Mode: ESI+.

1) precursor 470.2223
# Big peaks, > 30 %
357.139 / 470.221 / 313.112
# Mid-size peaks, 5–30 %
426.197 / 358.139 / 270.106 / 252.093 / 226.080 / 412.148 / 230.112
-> Likely formula C18H33N5O8 ([M+Na]+, ion C18H33N5NaO8+). This ion alone may not settle the call. (p = 0.88). Observed at 1.1 min.
Fragment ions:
226.080: C7H13N3NaO4+
252.093: C6H14N5O6+
270.106: C9H17N3NaO5+
313.112: C10H18N4NaO6+
470.221: C18H33N5NaO8+ precursor

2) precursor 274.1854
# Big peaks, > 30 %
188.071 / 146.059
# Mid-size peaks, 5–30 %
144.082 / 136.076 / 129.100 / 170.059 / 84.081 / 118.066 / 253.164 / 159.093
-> By mass alone: 84.081 C5H10N+. Observed at 1.7 min.

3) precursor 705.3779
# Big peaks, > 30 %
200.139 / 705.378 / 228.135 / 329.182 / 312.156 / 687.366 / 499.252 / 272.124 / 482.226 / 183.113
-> Likely formula C29H52N8O12 ([M+H]+, ion C29H53N8O12+). (p = 0.88). Observed at 2.2 min.
Fragment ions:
183.113: C9H15N2O2+
200.139: C9H18N3O2+
228.135: C10H18N3O3+
687.366: C29H51N8O11+ (H2O lost)
705.378: C29H53N8O12+ precursor

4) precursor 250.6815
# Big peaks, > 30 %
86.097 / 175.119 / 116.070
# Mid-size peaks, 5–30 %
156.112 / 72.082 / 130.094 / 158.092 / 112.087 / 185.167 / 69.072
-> No annotation. Observed at 2.3 min.

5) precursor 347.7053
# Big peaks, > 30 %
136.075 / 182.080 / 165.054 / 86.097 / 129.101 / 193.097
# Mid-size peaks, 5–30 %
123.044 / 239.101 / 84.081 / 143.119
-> By mass alone: 86.097 C5H12N+, 84.081 C5H10N+. Possible markers: 86.097 (leucine or isoleucine immonium). Observed at 2.4 min.

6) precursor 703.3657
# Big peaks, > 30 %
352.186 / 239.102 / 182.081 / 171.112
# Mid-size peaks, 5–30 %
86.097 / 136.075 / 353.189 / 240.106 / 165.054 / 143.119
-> Likely formula C17H25N3O5 ([2M+H]+, ion C34H51N6O10+). This ion alone may not settle the call. (p = 0.83). Observed at 2.5 min.
Fragment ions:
86.097: C5H12N+
136.075: C8H10NO+
143.119: C7H15N2O+
165.054: C9H9O3+
171.112: C8H15N2O2+
182.081: C9H12NO3+
239.102: C11H15N2O4+
352.186: C17H26N3O5+

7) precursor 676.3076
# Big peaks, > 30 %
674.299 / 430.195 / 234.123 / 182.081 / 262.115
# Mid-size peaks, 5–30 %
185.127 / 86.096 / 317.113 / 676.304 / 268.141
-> By mass alone: 86.096 C5H12N+. Possible markers: 86.096 (leucine or isoleucine immonium). Observed at 2.6 min.

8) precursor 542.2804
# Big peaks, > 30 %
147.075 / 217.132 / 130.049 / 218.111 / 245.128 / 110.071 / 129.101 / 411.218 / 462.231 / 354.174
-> By mass alone: 130.049 C5H8NO3+, 110.071 C5H8N3+. Possible markers: 110.071 (histidine immonium). Observed at 2.7 min.

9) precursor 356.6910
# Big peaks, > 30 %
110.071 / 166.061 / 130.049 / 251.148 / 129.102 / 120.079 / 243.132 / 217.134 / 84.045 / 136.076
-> By mass alone: 136.076 C8H10NO+, 130.049 C5H8NO3+, 110.071 C5H8N3+, 84.045 C4H6NO+. Possible markers: 136.076 (tyrosine immonium), 110.071 (histidine immonium), 84.045 (glutamate or glutamine fragment). Observed at 2.7 min.

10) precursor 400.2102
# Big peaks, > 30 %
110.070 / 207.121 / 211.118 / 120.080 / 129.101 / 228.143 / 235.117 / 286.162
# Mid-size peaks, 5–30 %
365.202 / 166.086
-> Unknown. Observed at 2.8 min.

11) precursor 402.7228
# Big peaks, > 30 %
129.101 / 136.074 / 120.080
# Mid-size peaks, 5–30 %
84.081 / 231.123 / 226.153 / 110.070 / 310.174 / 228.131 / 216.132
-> By mass alone: 84.081 C5H10N+. Possible markers: 84.081 (lysine or pipecolate immonium). Observed at 2.8 min.

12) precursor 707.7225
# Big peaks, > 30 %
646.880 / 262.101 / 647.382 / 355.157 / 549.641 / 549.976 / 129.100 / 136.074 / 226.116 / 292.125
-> Not annotated. Observed at 2.9 min.

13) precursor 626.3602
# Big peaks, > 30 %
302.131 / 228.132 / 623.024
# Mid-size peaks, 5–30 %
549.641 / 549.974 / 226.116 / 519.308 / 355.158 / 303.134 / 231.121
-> Unknown. Observed at 2.9 min.

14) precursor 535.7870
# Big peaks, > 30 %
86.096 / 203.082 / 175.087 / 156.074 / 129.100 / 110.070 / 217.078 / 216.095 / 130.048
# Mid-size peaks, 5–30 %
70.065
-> By mass alone: 86.096 C5H12N+, 70.065 C4H8N+. Possible markers: 86.096 (leucine or isoleucine immonium), 70.065 (proline immonium). Observed at 3.0 min.

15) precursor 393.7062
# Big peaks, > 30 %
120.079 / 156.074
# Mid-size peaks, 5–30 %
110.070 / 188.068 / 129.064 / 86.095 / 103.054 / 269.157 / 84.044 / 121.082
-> By mass alone: 103.054 C8H7+, 84.044 C4H6NO+. Observed at 3.0 min.

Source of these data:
Species: Mus musculus
Instrument: impact
Run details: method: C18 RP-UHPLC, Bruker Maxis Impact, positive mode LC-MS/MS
Keywords: GNPS, Metabolomics, mus musculus
Accession: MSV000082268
